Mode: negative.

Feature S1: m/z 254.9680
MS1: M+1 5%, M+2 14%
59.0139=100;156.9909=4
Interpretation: Reads as salt cluster ion (C6H9O6K2-). Confidence 0.97. Retention 8.1 min. Energy setting: 77.

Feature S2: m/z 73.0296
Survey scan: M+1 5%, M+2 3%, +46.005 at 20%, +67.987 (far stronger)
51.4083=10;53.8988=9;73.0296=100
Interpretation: Composition C3H5O2-; not identified further. A better scan would help confirm this. Retention 8.2 min. Energy setting: 77.

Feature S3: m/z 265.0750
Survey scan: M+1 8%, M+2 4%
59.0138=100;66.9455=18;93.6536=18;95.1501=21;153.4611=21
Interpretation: Ion formula probably C10H17O6S-. A better scan would help confirm this. Confidence 0.85. Retention 8.2 min. Energy setting: 77.
Assigned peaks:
m/z 59.0138 C2H3O2-

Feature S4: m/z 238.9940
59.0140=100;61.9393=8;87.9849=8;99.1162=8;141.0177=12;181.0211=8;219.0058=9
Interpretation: Reads as salt cluster ion (C4H9O8PNa-). A better scan would help confirm this. Confidence 0.95. Retention 8.2 min. Energy setting: 77.

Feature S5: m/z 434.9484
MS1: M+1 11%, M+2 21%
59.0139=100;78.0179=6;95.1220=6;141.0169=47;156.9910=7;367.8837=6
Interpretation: Reads as salt cluster ion (C8H15O12PNaK2-). Confidence 0.86. Retention 8.1 min. Energy setting: 77.

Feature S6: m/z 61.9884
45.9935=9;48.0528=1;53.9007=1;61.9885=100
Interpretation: Composition NO3-; not identified further. Possibly formed in the source. Retention 8.2 min. Energy setting: 77.

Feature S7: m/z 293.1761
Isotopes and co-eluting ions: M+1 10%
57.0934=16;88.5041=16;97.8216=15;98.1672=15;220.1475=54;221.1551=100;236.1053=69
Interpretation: Likely formula C17H26O4 ([M-H]-, ion C17H25O4-). Confidence 0.98. Retention 8.2 min. Energy setting: 77.
Assigned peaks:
m/z 220.1475 C14H20O2-•
m/z 221.1551 C14H21O2- (loss of C3H4O2)
m/z 236.1053 C13H16O4-•
Possible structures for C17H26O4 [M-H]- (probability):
CC(C)(C)C1=CC(O)(CCC(=O)O)C=C(C(C)(C)C)C1=O (36%)
CCOC(=O)C1=CC(O)(C(C)(C)C)C(=O)C(C(C)(C)C)=C1 (4%)
(3,5-ditert-butyl-4-hydroxyphenyl) 3-hydroxypropanoate, CC(C)(C)c1cc(OC(=O)CCO)cc(C(C)(C)C)c1O (4%)
not listed (56%)

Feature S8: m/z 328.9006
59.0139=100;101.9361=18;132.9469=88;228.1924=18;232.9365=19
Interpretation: Reads as salt cluster ion (C4H9O8ClPK2-). A better scan would help confirm this. Confidence 0.90. Retention 8.1 min. Energy setting: 77.

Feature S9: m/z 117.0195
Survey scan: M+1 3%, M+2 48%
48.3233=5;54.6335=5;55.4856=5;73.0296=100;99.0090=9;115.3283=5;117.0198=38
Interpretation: Tentatively Succinic acid, O=C(O)CCC(=O)O (C4H6O4, [M-H]-). Confidence 0.50. Retention 8.2 min. Energy setting: 77.
Assigned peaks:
m/z 73.0296 C3H5O2- (loss of CO2)
m/z 99.0090 C4H3O3- (loss of H2O)
m/z 117.0198 C4H5O4- (precursor)
Possible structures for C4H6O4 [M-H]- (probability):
Succinic acid, O=C(O)CCC(=O)O (50%)
not listed (50%)

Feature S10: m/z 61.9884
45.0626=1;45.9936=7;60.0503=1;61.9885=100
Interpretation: Composition NO3-; not identified further. Possibly formed in the source. Retention 8.2 min. Energy setting: 77.

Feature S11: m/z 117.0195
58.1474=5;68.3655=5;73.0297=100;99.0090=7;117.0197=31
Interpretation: Tentatively Succinic acid, O=C(O)CCC(=O)O (C4H6O4, [M-H]-). Confidence 0.50. Retention 8.1 min. Energy setting: 77.
Assigned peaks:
m/z 73.0297 C3H5O2- (loss of CO2)
m/z 99.0090 C4H3O3- (loss of H2O)
m/z 117.0197 C4H5O4- (precursor)
Possible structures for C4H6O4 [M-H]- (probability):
Succinic acid, O=C(O)CCC(=O)O (50%)
not listed (50%)

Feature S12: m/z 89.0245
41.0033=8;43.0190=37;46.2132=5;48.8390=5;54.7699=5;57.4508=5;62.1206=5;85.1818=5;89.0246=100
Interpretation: Composition C3H5O3-; not identified further. Confidence 1.00. Retention 8.2 min. Energy setting: 77.
Assigned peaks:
m/z 41.0033 C2HO- (loss of CH4O2)
m/z 43.0190 C2H3O- (loss of CH2O2)
m/z 89.0246 C3H5O3- (precursor)

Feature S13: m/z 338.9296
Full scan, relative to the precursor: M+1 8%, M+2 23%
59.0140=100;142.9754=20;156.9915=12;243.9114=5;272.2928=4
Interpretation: Reads as salt cluster ion (C5H10O10PK2-). Confidence 0.94. Retention 8.1 min. Energy setting: 77.

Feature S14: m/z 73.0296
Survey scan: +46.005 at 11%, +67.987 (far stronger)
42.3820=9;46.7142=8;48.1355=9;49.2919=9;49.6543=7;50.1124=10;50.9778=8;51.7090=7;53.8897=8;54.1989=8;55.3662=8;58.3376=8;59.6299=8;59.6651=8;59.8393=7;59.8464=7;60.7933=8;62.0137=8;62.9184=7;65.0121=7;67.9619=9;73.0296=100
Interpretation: Ion formula probably C3H5O2-. Retention 8.2 min. Energy setting: 77.

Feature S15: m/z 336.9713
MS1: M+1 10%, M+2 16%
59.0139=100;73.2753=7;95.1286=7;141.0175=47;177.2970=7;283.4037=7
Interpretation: Reads as salt cluster ion (C8H12O8NaK2-). A better scan would help confirm this. Confidence 0.77. Retention 8.2 min. Energy setting: 77.

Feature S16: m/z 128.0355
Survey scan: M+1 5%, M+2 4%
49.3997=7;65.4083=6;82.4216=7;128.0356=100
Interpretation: Ion formula probably C5H6NO3-. A better scan would help confirm this. Retention 8.2 min. Energy setting: 77.

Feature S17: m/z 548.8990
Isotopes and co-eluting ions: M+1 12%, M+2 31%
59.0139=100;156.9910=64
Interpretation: Reads as salt cluster ion (C6H12O18P2Na5-). Confidence 0.90. Retention 8.1 min. Energy setting: 77.

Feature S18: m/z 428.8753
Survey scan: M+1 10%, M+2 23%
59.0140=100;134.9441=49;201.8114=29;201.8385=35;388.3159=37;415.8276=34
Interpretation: Likely inorganic or metal-containing ion. Confidence 0.65. Retention 8.1 min. Energy setting: 77.

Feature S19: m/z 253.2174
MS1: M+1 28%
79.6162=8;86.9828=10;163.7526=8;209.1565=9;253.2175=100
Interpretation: Composition C16H29O2-; not identified further. A better scan would help confirm this. Retention 8.2 min. Energy setting: 77.

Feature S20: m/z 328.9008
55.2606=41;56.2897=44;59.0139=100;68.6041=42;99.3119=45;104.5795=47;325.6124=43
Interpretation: Reads as salt cluster ion (C4H9O8ClPK2-). A better scan would help confirm this. Confidence 0.90. Retention 8.2 min. Energy setting: 77.

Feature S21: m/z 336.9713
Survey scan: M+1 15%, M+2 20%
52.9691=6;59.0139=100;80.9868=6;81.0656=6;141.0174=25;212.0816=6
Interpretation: Reads as salt cluster ion (C8H12O8NaK2-). Confidence 0.82. Retention 8.1 min. Energy setting: 77.

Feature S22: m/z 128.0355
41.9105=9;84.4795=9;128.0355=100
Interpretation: Composition C5H6NO3-; not identified further. A better scan would help confirm this. Retention 8.2 min. Energy setting: 77.

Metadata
Organism: Escherichia coli
Acquired on: Thermo Orbitrap Exploris 240
Preparation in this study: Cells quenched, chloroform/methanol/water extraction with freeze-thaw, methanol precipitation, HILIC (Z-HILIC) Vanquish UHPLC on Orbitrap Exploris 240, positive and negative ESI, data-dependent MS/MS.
Strain: clinical isolate
Time: 0 h
Material: bacterial cell pellet
Treatment: untreated growth control
Data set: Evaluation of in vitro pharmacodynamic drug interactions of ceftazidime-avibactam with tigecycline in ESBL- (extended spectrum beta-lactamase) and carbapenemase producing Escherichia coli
